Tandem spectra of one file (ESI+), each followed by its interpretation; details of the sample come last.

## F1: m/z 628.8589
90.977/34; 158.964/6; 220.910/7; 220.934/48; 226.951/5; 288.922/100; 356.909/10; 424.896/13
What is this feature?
Reads as inorganic or metal-containing ion. Retention 40 s.

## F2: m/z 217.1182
58.066/29 <C3H8N+>; 60.045/24 <C2H6NO+>; 70.066/21 <C4H8N+>; 72.081/9 <C4H10N+>; 74.061/20 <C3H8NO+>; 84.045/12 <C4H6NO+>; 84.081/12 <C5H10N+>; 86.061/9 <C4H8NO+>; 86.097/16 <C5H12N+>; 93.070/21 <C7H9+>; 95.050/14 <C6H7O+>; 96.053/11; 102.055/10 <C4H8NO2+>; 110.060/9 <C6H8NO+>; 116.071/45 <C5H10NO2+>; 125.096/8 <C8H13O+ (loss of CH4N2O3)>; 128.071/12 <C6H10NO2+ (loss of C3H7NO2)>; 130.086/100 <C6H12NO2+ (loss of C3H5NO2)>; 139.112/10; 142.996/30; 144.000/41; 153.102/10 <C8H13N2O+ (loss of CH2O2 + H2O)>; 160.023/15; 161.026/30; 181.097/24 <C9H13N2O2+ (loss of 2 H2O)>; 185.128/11; 199.107/16 <C9H15N2O3+ (loss of H2O)>; 217.119/83 <precursor>
What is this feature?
Likely formula C9H16N2O4 ([M+H]+, ion C9H17N2O4+). Retention 49 s.
Structure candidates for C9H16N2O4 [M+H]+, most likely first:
  prolylthreonine, CC(O)C(NC(=O)C1CCCN1)C(=O)O, p=0.15
  H-thr-pro-oh, CC(O)C(N)C(=O)N1CCCC1C(=O)O, p=0.03
  2,5-Bis(acetylamino)pentanoic acid, CC(=O)NCCCC(NC(C)=O)C(=O)O, p=0.03
  none of these, p=0.79

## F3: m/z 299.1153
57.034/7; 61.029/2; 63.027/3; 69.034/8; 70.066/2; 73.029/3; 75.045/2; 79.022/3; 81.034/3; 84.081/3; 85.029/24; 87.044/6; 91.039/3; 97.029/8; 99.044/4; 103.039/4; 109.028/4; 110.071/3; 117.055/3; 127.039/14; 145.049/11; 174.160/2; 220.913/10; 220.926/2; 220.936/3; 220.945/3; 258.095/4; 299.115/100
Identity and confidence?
By mass alone: 127.039 C6H7O3+, 117.055 C5H9O3+, 110.071 C5H8N3+, 109.028 C6H5O2+, 103.039 C4H7O3+, 99.044 C5H7O2+, 97.029 C5H5O2+, 91.039 C3H7O3+, 87.044 C4H7O2+, 85.029 C4H5O2+, 84.081 C5H10N+, 81.034 C5H5O+, 75.045 C3H7O2+, 73.029 C3H5O2+, 70.066 C4H8N+, 69.034 C4H5O+, 61.029 C2H5O2+, 57.034 C3H5O+. Ranked ion formulas (unconfirmed): C13H20N2O4P+ (75% of fragment height). Retention 41 s.

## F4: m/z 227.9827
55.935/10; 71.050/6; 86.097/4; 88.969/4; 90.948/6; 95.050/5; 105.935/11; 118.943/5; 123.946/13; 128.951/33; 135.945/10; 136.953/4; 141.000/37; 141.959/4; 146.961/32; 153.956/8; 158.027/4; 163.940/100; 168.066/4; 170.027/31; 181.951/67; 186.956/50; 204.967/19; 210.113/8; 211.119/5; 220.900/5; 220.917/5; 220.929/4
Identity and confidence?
Reads as inorganic or metal-containing ion. Retention 44 s.

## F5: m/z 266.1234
59.050/4 <C3H7O+>; 60.045/3 <C2H6NO+>; 72.081/3 <C4H10N+>; 74.061/5 <C3H8NO+>; 84.045/3 <C4H6NO+>; 84.081/3 <C5H10N+>; 86.097/3 <C5H12N+>; 98.060/3 <C5H8NO+>; 102.055/3 <C4H8NO2+>; 104.071/4 <C4H10NO2+>; 110.060/3 <C6H8NO+>; 125.023/3 <C6H5O3+>; 125.060/3 <C7H9O2+>; 126.055/3 <C6H8NO2+>; 134.060/5 <C8H8NO+>; 136.075/3 <C8H10NO+>; 144.065/3 <C6H10NO3+>; 152.070/3 <C8H10NO2+>; 154.049/3 <C7H8NO3+>; 155.034/5 <C7H7O4+>; 170.081/3 <C8H12NO3+ (loss of C2H8O4)>; 177.115/5; 198.076/9 <C9H12NO4+ (loss of CH8O3)>; 216.087/13 <C9H14NO5+ (loss of CH6O2)>; 230.102/12 <C10H16NO5+ (loss of 2 H2O)>; 234.097/29 <C9H16NO6+ (loss of CH4O)>; 248.113/41 <C10H18NO6+ (loss of H2O)>; 266.123/100 <precursor>
What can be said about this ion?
Likely formula C10H19NO7 ([M+H]+, ion C10H20NO7+). Retention 49 s.

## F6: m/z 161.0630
61.011/14 <C2H5S+>; 71.050/16 <C4H7O+ (loss of C3H6OS)>; 99.044/69 <C5H7O2+ (loss of C2H6S)>; 161.063/100 <precursor>
What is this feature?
Ion formula probably C7H13O2S+. Retention 43 s.
Structure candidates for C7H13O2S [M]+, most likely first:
  [(E)-4-methoxy-4-oxobut-2-enyl]-dimethylsulfanium, COC(=O)C=CC[S+](C)C, p=0.10
  C=C(C[S+](C)C)C(=O)OC (in silico), p=0.05
  CC(=O)C(=O)CC[S+](C)C (in silico), p=0.04
  none of these, p=0.81

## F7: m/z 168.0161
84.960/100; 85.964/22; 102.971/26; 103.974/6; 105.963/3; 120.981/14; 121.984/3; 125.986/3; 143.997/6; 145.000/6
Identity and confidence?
Reads as inorganic or metal-containing ion. Retention 34 s.

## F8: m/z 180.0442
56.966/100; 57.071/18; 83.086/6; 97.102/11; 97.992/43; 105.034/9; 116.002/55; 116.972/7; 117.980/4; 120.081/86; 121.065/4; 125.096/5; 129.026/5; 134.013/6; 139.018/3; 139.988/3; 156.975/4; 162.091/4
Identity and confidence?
Likely calcium adduct ion: CaC6H10N3O+. Retention 19 s.

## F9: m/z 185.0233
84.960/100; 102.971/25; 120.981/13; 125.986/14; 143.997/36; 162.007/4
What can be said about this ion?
Likely calcium adduct ion: CaC5H9N2O3+. Retention 35 s.

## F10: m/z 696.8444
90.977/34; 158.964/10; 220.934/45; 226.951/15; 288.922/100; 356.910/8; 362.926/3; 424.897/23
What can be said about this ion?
Reads as inorganic or metal-containing ion. Retention 41 s.

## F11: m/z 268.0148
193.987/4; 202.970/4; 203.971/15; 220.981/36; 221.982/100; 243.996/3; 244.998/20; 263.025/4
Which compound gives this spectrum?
Reads as inorganic or metal-containing ion. Retention 36 s.

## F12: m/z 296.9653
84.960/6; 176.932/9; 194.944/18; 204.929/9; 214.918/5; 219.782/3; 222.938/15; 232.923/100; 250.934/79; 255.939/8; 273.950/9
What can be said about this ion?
Reads as inorganic or metal-containing ion. Retention 34 s.

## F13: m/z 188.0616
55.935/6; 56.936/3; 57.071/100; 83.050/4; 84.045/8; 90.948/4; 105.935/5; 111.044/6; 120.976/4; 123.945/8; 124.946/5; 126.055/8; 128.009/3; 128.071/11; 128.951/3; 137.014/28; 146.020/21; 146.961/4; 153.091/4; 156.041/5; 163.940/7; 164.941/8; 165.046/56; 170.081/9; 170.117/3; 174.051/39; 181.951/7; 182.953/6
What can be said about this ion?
By mass alone: 128.071 C6H10NO2+, 126.055 C6H8NO2+, 111.044 C6H7O2+. Retention 23 s.

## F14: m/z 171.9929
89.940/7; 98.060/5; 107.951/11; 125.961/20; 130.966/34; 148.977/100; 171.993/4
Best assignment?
Reads as inorganic or metal-containing ion. Retention 47 s.

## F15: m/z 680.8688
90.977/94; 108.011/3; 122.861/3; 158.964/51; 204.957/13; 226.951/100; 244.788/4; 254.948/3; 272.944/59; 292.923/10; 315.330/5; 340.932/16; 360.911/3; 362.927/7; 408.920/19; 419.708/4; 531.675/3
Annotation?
Reads as inorganic or metal-containing ion. Retention 40 s.

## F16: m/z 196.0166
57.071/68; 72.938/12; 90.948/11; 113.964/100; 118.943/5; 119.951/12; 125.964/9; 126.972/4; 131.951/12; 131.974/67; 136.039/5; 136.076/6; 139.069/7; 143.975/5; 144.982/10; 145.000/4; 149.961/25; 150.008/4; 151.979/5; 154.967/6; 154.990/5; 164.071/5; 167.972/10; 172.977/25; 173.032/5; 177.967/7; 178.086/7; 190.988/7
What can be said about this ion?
Reads as inorganic or metal-containing ion. Retention 25 s.

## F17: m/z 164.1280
56.050/1 <C3H6N+>; 58.066/2 <C3H8N+>; 60.045/3 <C2H6NO+>; 72.045/8 <C3H6NO+ (loss of C4H12O2)>; 74.061/2 <C3H8NO+ (loss of C4H10O2)>; 83.050/1 <C5H7O+ (loss of C2H11NO2)>; 84.045/7 <C4H6NO+ (loss of C3H12O2)>; 85.029/2 <C4H5O2+ (loss of C3H13NO)>; 86.061/3 <C4H8NO+ (loss of C3H10O2)>; 87.045/1 <C4H7O2+ (loss of C3H11NO)>; 90.056/1 <C3H8NO2+ (loss of C4H10O)>; 96.045/2; 98.061/1 <C5H8NO+ (loss of C2H10O2)>; 99.044/1; 100.025/2; 100.076/2 <C5H10NO+ (loss of C2H8O2)>; 102.055/1 <C4H8NO2+ (loss of C3H10O)>; 102.092/5 <C5H12NO+ (loss of C2H6O2)>; 104.071/2 <C4H10NO2+ (loss of C3H8O)>; 110.060/1; 111.044/1; 114.055/3; 118.035/1; 120.102/10 <C5H14NO2+ (loss of C2H4O)>; 128.071/3; 132.066/10; 146.081/20; 164.128/100 <precursor>
What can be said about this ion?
Likely formula C7H18NO3 ([M]+, ion C7H18NO3+). Retention 41 s.
Structure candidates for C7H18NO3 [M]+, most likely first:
  tris(2-hydroxyethyl)-methylazanium, C[N+](CCO)(CCO)CCO, p=0.22
  none of these, p=0.78

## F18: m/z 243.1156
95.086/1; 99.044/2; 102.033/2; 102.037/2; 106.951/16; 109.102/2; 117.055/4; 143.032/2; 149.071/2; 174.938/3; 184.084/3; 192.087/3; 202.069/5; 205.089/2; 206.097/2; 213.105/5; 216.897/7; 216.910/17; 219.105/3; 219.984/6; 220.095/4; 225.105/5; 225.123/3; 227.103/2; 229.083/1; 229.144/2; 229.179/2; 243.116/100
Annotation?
Mass differences fit H2O to 225.105, CH2O to 213.105. By mass alone: 109.102 C8H13+, 99.044 C5H7O2+, 95.086 C7H11+. Retention 37 s.

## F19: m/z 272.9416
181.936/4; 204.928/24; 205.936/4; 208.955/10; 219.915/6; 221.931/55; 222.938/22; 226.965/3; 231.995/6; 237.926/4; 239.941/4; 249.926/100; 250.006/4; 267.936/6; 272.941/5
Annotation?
Reads as inorganic or metal-containing ion. Retention 36 s.

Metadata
Source given for the study: environmental samples
Material: algae extract 5% in marine DOM
Extract: PPL solid-phase extraction
Method: laboratory 8
Data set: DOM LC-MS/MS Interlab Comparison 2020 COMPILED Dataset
